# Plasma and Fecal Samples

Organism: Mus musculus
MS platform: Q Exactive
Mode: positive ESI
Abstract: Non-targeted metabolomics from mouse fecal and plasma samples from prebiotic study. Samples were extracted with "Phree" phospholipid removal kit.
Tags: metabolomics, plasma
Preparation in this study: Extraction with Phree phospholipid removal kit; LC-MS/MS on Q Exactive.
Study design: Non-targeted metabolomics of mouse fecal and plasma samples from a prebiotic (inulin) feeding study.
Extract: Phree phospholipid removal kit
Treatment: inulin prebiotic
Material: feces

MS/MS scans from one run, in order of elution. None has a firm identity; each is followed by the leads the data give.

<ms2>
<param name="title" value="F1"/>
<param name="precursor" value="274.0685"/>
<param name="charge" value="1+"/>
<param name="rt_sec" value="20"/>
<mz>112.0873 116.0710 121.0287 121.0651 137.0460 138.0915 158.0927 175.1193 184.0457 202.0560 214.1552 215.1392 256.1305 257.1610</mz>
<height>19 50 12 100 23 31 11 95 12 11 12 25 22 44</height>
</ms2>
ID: Ion formula C9H17KNO6+; adduct and structure open. This ion alone may not settle the call.

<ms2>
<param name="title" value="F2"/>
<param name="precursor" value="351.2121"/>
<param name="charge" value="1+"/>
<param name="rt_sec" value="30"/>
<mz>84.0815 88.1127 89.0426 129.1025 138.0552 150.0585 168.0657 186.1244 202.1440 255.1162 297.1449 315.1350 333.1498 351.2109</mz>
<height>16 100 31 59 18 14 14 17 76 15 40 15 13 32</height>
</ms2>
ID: Fragments with one fitting formula: 88.1127 C5H14N+, 84.0815 C5H10N+. Commonly read as 84.0815 (lysine or pipecolate immonium), though other structures fit.

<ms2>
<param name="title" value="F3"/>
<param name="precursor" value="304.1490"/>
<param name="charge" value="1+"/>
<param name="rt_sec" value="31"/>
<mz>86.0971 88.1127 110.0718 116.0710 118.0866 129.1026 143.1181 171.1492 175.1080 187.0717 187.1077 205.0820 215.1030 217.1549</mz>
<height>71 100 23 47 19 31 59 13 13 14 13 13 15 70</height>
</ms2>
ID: Formula candidates: C12H22N3O6+ 0.66. The first would be C12H21N3O6 as [M+H]+. Assuming C12H22N3O6+: fragments: 217.1549 C10H21N2O3+, 215.1030 C9H15N2O4+, 205.0820 C7H13N2O5+, 187.1077 C8H15N2O3+, 187.0717 C7H11N2O4+, 175.1080 C7H15N2O3+, 171.1492 C9H19N2O+, 143.1181 C7H15N2O+, 129.1026 C6H13N2O+, 118.0866 C5H12NO2+, 116.0710 C5H10NO2+, 110.0718 C5H8N3+, 88.1127 C5H14N+, 86.0971 C5H12N+.

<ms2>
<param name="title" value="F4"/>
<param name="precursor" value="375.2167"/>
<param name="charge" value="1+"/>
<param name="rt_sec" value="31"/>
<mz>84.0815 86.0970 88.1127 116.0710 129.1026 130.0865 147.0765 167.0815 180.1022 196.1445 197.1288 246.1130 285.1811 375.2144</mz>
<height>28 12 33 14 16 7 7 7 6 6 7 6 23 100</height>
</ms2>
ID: Fragments with one fitting formula: 147.0765 C5H11N2O3+, 129.1026 C6H13N2O+, 116.0710 C5H10NO2+, 88.1127 C5H14N+, 86.0970 C5H12N+, 84.0815 C5H10N+. Commonly read as 86.0970 (leucine or isoleucine immonium), 84.0815 (lysine or pipecolate immonium), though other structures fit.

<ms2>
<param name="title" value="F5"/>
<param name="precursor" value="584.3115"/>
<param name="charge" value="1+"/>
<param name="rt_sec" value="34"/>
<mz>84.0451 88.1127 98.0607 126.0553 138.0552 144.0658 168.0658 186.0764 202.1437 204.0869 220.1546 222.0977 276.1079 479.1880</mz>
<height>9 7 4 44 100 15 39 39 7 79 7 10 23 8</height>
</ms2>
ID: Fragments with one fitting formula: 144.0658 C6H10NO3+, 126.0553 C6H8NO2+, 88.1127 C5H14N+, 84.0451 C4H6NO+. Formula candidates: C26H50NO11S+ 0.15.

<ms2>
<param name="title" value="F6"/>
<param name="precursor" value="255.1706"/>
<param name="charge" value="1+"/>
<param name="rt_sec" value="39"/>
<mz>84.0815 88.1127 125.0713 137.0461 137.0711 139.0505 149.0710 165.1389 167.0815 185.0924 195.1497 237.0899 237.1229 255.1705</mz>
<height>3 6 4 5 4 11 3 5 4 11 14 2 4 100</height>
<label>"C5H10N+ loss of C8H13NO3" "C5H14N+ loss of C8H9NO3" "C6H9N2O+ loss of C7H14O2" "" "C7H9N2O+ loss of C6H14O2" "C6H7N2O2+ loss of C7H16O" "" "C10H17N2+ loss of C3H6O3" "C8H11N2O2+ loss of C5H12O" "C8H13N2O3+ loss of C5H10" "C11H19N2O+ loss of C2H4O2" "" "" "C13H23N2O3+ precursor"</label>
</ms2>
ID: Best ion formula, uncertain: C13H23N2O3+. (p = 0.53)

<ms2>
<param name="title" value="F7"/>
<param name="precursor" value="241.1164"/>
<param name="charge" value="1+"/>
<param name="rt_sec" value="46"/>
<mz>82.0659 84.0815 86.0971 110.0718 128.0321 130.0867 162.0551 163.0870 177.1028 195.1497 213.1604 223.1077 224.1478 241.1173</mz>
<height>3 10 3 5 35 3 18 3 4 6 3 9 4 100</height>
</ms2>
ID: Ion C9H18N2NaO4+, likely [M+Na]+ of C9H18N2O4; structure open.

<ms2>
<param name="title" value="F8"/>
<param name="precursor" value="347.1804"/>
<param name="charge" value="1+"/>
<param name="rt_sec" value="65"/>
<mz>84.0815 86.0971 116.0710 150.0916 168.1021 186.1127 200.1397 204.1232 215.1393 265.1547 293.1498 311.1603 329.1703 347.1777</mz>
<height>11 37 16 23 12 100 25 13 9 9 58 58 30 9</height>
<label>"C5H10N+" "C5H12N+" "C5H10NO2+" "C9H12NO+ loss of C6H15NO6" "C9H14NO2+ loss of C6H13NO5" "C9H16NO3+ loss of C6H11NO4" "" "C9H18NO4+ loss of C6H9NO3" "C10H19N2O3+ loss of C5H8O4" "C14H21N2O3+ loss of CH6O4" "C15H21N2O4+ loss of 3 H2O" "C15H23N2O5+ loss of 2 H2O" "C15H25N2O6+ loss of H2O" ""</label>
</ms2>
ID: Ion C15H27N2O7+, likely [M+H]+ of C15H26N2O7; structure open. Class: Carboxylic acids and derivatives. (p = 0.74)

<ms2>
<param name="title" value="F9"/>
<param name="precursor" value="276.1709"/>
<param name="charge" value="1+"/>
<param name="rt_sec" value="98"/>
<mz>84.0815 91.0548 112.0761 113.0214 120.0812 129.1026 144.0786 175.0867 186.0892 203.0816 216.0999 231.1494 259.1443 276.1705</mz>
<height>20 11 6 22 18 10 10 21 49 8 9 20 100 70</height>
<label>"C5H10N+ loss of C10H12N2O2" "C7H7+ loss of C8H15N3O2" "C6H10NO+ loss of C9H12N2O" "C3H3N3O2+•" "C8H10N+ loss of C7H12N2O2" "C6H13N2O+ loss of C9H9NO" "" "C10H11N2O+ loss of C5H11NO" "" "C11H11N2O2+ loss of C4H11N" "" "C14H19N2O+ loss of CH3NO" "C15H19N2O2+ loss of NH3" "C15H22N3O2+ precursor"</label>
</ms2>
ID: Best ion formula, uncertain: C15H22N3O2+. (p = 0.73)

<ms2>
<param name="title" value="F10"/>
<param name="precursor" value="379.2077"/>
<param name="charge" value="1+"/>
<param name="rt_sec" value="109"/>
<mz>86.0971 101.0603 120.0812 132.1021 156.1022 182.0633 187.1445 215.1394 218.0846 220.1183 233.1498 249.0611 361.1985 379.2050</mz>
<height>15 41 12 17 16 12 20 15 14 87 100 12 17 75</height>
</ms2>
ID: Losses from the precursor: H2O to 361.1985, C6H10O4 to 233.1498. Formula candidates: C16H31N2O8+ 0.76. The first would be C16H30N2O8 as [M+H]+. Assuming C16H31N2O8+: peaks explained: 361.1985 C16H29N2O7+, 249.0611 C9H13O8+, 233.1498 C10H21N2O4+, 220.1183 C9H18NO5+, 215.1394 C10H19N2O3+, 187.1445 C9H19N2O2+, 156.1022 C8H14NO2+, 132.1021 C6H14NO2+, 120.0812 C8H10N+, 101.0603 C5H9O2+, 86.0971 C5H12N+.

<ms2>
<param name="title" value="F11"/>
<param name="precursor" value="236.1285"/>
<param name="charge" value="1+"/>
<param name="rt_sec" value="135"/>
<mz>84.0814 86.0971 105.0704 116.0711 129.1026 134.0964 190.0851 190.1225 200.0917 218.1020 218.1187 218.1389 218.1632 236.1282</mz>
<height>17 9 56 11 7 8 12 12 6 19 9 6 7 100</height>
<label>"C5H10N+ loss of C8H8O3" "C5H12N+ loss of C8H6O3" "C8H9+ loss of C5H9NO3" "C5H10NO2+ loss of C8H8O" "" "C9H12N+ loss of C4H6O3" "" "C12H16NO+ loss of CH2O2" "" "" "C13H16NO2+ loss of H2O" "" "" "C13H18NO3+ precursor"</label>
</ms2>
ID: Ion C13H18NO3+, likely [M+H]+ of C13H17NO3; structure open. (p = 0.79).
Candidates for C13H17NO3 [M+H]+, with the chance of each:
5-oxo-5-(2-phenylethylamino)pentanoic acid, O=C(O)CCCC(=O)NCCc1ccccc1 28%
4-(3-phenylpropanoylamino)butanoic acid, O=C(O)CCCNC(=O)CCc1ccccc1 5%
none of these 67%

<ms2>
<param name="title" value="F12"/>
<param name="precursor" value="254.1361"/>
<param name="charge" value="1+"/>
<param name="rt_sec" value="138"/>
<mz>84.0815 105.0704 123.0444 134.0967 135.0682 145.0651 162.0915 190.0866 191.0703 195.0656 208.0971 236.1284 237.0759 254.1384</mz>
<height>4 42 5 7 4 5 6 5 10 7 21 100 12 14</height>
<label>"" "C8H9+ loss of C5H11NO4" "C7H7O2+ loss of C6H13NO2" "C9H12N+ loss of C4H8O4" "" "C10H9O+ loss of C3H11NO3" "C10H12NO+ loss of C3H8O3" "C11H12NO2+ loss of C2H8O2" "C11H11O3+ loss of C2H9NO" "C10H11O4+ loss of C3H9N" "C11H14NO3+ loss of C2H6O" "C13H18NO3+ loss of H2O" "" "C13H20NO4+ precursor"</label>
</ms2>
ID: Best ion formula, uncertain: C13H20NO4+. (p = 0.78)

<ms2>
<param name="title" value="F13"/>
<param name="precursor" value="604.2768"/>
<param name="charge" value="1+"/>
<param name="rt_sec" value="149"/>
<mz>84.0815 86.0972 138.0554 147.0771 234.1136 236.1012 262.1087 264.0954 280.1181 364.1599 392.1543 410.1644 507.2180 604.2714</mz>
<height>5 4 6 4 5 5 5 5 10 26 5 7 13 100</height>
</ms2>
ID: Fragments with one fitting formula: 138.0554 C7H8NO2+, 86.0972 C5H12N+, 84.0815 C5H10N+. Commonly read as 86.0972 (leucine or isoleucine immonium), 84.0815 (lysine or pipecolate immonium), though other structures fit.

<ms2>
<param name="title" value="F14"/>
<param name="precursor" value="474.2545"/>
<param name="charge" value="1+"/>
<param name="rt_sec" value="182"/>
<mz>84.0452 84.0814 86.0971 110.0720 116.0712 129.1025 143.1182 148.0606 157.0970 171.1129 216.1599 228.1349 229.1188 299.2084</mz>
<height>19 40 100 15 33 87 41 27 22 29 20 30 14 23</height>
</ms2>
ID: Fragments with one fitting formula: 116.0712 C5H10NO2+, 86.0971 C5H12N+, 84.0814 C5H10N+, 84.0452 C4H6NO+. Commonly read as 86.0971 (leucine or isoleucine immonium), 84.0814 (lysine or pipecolate immonium), 84.0452 (glutamate or glutamine fragment), though other structures fit.

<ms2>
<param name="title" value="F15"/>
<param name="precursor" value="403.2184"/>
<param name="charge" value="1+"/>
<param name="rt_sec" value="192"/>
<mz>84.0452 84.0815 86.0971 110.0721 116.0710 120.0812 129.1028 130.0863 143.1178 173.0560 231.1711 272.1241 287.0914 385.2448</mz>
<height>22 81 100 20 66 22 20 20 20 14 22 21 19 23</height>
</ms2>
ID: Fragments with one fitting formula: 173.0560 C6H9N2O4+, 129.1028 C6H13N2O+, 120.0812 C8H10N+, 116.0710 C5H10NO2+, 86.0971 C5H12N+, 84.0815 C5H10N+, 84.0452 C4H6NO+. Commonly read as 120.0812 (phenylalanine immonium), 86.0971 (leucine or isoleucine immonium), 84.0815 (lysine or pipecolate immonium), though other structures fit.

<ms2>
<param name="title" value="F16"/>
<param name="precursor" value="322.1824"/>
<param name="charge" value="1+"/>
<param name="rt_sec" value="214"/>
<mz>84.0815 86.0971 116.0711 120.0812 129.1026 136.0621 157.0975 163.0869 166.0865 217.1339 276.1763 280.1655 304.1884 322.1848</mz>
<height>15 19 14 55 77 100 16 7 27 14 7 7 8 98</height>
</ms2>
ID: Fragments with one fitting formula: 120.0812 C8H10N+, 116.0711 C5H10NO2+, 86.0971 C5H12N+, 84.0815 C5H10N+. Commonly read as 120.0812 (phenylalanine immonium), 86.0971 (leucine or isoleucine immonium), though other structures fit.

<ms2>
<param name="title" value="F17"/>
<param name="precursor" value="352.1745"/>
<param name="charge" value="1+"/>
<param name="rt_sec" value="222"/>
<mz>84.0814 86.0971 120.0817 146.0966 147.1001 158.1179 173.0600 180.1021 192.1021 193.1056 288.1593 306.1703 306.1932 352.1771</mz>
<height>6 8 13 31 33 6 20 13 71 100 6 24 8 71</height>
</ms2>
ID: Losses from the precursor: CH2O2 to 306.1703. Fragments with one fitting formula: 146.0966 C10H12N+, 120.0817 C8H10N+, 86.0971 C5H12N+, 84.0814 C5H10N+.

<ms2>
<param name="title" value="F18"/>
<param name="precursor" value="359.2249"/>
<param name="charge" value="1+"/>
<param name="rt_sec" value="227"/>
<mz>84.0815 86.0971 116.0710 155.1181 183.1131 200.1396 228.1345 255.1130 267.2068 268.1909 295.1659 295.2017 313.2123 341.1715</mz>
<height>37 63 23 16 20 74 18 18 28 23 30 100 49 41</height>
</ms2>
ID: Fragments with one fitting formula: 116.0710 C5H10NO2+, 86.0971 C5H12N+, 84.0815 C5H10N+. Commonly read as 86.0971 (leucine or isoleucine immonium), 84.0815 (lysine or pipecolate immonium), though other structures fit.

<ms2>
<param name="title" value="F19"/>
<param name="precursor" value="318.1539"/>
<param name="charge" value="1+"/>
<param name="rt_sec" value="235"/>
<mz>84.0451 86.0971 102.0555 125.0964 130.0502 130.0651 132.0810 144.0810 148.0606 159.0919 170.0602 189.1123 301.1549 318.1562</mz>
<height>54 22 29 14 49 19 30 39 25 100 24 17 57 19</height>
<label>"C4H6NO+" "C5H12N+" "C4H8NO2+" "C8H13O+ loss of C6H11NO6" "C5H8NO3+ loss of C9H16O4" "C9H8N+ loss of C5H16O7" "C9H10N+ loss of C5H14O7" "C10H10N+ loss of C4H14O7" "C5H10NO4+ loss of C9H14O3" "" "C11H8NO+ loss of C3H16O6" "C9H17O4+ loss of C5H7NO3" "" "C14H24NO7+ precursor"</label>
</ms2>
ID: Ion C14H24NO7+, likely [M+H]+ of C14H23NO7; structure open. This scan alone may not settle the call. (p = 0.76).
Candidates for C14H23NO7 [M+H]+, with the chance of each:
O=C(O)CCCCCCCC(=O)NC(CCC(=O)O)C(=O)O (in silico) 16%
none of these 84%

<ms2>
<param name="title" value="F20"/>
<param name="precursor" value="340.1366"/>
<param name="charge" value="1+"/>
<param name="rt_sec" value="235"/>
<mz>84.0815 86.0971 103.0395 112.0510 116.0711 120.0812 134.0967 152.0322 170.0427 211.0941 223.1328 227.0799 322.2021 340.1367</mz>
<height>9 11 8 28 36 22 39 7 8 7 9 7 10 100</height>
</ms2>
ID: Losses from the precursor: C5H7NO3 to 211.0941. Fragments with one fitting formula: 134.0967 C9H12N+, 120.0812 C8H10N+, 116.0711 C5H10NO2+, 103.0395 C4H7O3+, 86.0971 C5H12N+, 84.0815 C5H10N+. Commonly read as 120.0812 (phenylalanine immonium), 86.0971 (leucine or isoleucine immonium), 84.0815 (lysine or pipecolate immonium), though other structures fit.

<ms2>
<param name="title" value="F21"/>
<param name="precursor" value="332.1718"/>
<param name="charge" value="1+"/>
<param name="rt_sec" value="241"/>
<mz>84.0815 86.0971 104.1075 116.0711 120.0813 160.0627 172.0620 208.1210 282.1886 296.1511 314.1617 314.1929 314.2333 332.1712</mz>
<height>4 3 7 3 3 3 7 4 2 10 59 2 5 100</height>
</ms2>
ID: Losses from the precursor: H2O to 314.1617, 2 H2O to 296.1511. Fragments with one fitting formula: 104.1075 C5H14NO+, 86.0971 C5H12N+, 84.0815 C5H10N+. Formula candidates: C15H26NO7+ 0.42.

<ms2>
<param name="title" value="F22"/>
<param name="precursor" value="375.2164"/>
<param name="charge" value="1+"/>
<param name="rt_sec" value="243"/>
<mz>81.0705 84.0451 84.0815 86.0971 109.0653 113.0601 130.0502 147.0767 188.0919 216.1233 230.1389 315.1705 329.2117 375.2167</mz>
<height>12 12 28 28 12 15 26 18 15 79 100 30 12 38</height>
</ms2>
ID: Losses from the precursor: CH2O2 to 329.2117. Fragments with one fitting formula: 147.0767 C5H11N2O3+, 130.0502 C5H8NO3+, 113.0601 C6H9O2+, 109.0653 C7H9O+, 86.0971 C5H12N+, 84.0815 C5H10N+, 84.0451 C4H6NO+, 81.0705 C6H9+. Commonly read as 86.0971 (leucine or isoleucine immonium), 84.0815 (lysine or pipecolate immonium), though other structures fit.

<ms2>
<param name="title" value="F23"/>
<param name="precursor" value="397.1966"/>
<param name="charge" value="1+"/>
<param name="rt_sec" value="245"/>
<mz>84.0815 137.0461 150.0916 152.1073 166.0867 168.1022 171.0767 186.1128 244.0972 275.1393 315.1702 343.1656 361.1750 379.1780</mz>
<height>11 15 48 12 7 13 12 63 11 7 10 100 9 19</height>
<label>"C5H10N+" "" "C9H12NO+" "C9H14NO+" "C9H12NO2+" "C9H14NO2+" "C7H11N2O3+" "C9H16NO3+" "" "C15H19N2O3+ loss of C4H10O4" "C18H23N2O3+ loss of CH6O4" "C19H23N2O4+ loss of 3 H2O" "C19H25N2O5+ loss of 2 H2O" ""</label>
</ms2>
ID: Ion C19H29N2O7+, likely [M+H]+ of C19H28N2O7; structure open. (p = 0.90)

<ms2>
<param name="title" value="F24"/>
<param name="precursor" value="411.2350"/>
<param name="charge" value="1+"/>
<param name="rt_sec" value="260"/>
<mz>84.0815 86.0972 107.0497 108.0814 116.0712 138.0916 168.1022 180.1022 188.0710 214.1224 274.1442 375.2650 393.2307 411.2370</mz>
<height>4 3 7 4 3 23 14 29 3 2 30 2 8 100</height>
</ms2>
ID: Fragments with one fitting formula: 116.0712 C5H10NO2+, 108.0814 C7H10N+, 107.0497 C7H7O+, 86.0972 C5H12N+, 84.0815 C5H10N+.

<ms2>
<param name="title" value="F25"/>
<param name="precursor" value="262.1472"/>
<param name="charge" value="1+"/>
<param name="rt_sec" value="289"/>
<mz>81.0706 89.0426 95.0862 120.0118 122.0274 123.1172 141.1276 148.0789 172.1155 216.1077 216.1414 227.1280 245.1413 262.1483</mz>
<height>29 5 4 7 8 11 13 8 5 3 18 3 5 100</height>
<label>"C6H9+ loss of C6H15NO3S" "C4H9S+ loss of C8H15NO3" "C7H11+ loss of C5H13NO3S" "C3H6NO2S+ loss of C9H18O" "C3H8NO2S+ loss of C9H16O" "C9H15+ loss of C3H9NO3S" "C9H17O+ loss of C3H7NO2S" "C6H14NOS+ loss of C6H10O2" "C9H18NS+ loss of C3H6O3" "" "C11H22NOS+ loss of CH2O2" "" "" "C12H24NO3S+ precursor"</label>
</ms2>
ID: [M+H]+ of C12H23NO3S; best candidate, uncertain: CCCCCC(O)C=CCNC(CS)C(=O)O. (p = 0.55).
Candidates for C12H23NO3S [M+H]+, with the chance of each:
CCCCCC(O)C=CCNC(CS)C(=O)O 55%
none of these 45%

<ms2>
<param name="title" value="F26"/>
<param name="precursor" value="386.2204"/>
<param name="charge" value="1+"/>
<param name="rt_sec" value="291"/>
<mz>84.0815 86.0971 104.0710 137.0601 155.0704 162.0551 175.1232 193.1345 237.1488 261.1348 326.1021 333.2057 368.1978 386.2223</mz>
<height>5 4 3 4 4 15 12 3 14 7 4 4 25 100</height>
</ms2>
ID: Fragments with one fitting formula: 104.0710 C4H10NO2+, 86.0971 C5H12N+, 84.0815 C5H10N+. Commonly read as 86.0971 (leucine or isoleucine immonium), 84.0815 (lysine or pipecolate immonium), though other structures fit.

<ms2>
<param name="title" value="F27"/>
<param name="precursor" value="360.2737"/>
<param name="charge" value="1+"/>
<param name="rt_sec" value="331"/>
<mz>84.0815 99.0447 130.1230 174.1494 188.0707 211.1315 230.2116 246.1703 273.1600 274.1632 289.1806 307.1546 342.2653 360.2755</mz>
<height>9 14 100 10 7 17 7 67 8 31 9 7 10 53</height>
<label>"C5H10N+" "C5H7O2+" "C7H16NO+" "C9H20NO2+ loss of C10H18O3" "" "" "C13H28NO2+ loss of C6H10O3" "C12H24NO4+ loss of C7H14O" "" "" "" "" "C19H36NO4+ loss of H2O" "C19H38NO5+ precursor"</label>
</ms2>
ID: Best ion formula, uncertain: C19H38NO5+. (p = 0.80)

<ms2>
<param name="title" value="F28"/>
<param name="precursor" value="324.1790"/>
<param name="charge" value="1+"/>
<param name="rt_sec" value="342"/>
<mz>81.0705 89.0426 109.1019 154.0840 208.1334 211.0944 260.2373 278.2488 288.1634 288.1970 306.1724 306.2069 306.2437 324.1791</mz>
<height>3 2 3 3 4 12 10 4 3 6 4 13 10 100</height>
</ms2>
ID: Ion formula C15H27NNaO5+; adduct and structure open. This ion alone may not settle the call.

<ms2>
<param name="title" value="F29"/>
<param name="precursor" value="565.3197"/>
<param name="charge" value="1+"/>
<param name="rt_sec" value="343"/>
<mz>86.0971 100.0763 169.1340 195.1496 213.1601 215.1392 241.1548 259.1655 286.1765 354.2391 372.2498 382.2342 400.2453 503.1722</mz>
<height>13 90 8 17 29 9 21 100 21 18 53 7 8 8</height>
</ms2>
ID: Fragments with one fitting formula: 100.0763 C5H10NO+, 86.0971 C5H12N+.
